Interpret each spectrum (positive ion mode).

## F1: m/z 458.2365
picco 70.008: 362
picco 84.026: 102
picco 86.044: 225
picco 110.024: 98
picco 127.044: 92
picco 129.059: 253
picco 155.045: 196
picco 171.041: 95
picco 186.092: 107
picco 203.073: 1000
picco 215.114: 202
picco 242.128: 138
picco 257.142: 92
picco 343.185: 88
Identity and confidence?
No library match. No formula scored well. RT = 137 s

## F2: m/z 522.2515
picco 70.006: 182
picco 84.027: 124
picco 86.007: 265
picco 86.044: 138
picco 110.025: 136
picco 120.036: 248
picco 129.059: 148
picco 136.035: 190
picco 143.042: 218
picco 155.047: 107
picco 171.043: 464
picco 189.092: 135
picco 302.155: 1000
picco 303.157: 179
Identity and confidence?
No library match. No formula scored well. RT = 164 s

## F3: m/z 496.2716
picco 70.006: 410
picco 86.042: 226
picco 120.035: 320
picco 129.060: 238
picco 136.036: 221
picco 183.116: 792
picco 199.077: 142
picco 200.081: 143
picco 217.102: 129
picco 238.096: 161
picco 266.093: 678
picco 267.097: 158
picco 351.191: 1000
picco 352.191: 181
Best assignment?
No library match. No formula scored well. RT = 175 s

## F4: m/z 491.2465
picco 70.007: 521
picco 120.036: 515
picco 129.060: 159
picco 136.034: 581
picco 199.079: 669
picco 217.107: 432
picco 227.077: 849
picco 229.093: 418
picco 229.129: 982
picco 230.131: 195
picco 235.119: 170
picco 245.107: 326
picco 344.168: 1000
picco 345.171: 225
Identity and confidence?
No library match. No formula scored well. RT = 177 s

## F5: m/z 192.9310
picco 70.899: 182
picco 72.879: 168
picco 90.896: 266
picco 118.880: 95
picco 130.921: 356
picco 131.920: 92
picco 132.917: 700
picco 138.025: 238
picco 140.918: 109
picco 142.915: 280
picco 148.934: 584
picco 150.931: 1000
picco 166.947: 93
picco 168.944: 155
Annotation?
Likely inorganic or metal-containing ion. RT = 581 s

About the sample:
Organism: Bacteroides thetaiotaomicron
MS platform: impact HD
Study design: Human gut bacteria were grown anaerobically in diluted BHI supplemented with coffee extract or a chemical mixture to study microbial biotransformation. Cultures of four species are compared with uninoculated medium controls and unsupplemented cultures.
Time: 48 h
Setting: anaerobic
Treatment: chemical mixture
Strain: VPI-5482
Medium: diluted BHI
Extract: 50% methanol-water
Dataset: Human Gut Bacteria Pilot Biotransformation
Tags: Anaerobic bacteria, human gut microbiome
